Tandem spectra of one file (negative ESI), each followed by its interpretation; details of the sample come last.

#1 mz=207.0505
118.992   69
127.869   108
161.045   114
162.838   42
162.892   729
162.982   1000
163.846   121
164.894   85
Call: Likely inorganic or metal-containing ion. The spectrum may be mixed. RT = 2.6 min CE 21.5.

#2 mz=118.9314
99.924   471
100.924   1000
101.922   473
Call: Likely inorganic or metal-containing ion. The spectrum may be mixed. RT = 2.6 min CE 21.5.

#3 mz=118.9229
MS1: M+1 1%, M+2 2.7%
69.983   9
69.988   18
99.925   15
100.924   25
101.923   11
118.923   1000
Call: Likely inorganic or metal-containing ion. RT = 2.6 min CE 21.5.

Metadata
Organism: Solanum lycopersicum
Acquired on: Thermo Q Exactive Plus Orbitrap
Sample: strain: Moneymaker; material: roots; extract: isopropanol/chloroform/methanol lipid extraction; treatment: hypoxia (48 h waterlogging); method: C30 reversed phase, negative mode; chromatography: Reversed phase; Thermo Accucore C30 (150 x 2.1mm,2.6um)
Data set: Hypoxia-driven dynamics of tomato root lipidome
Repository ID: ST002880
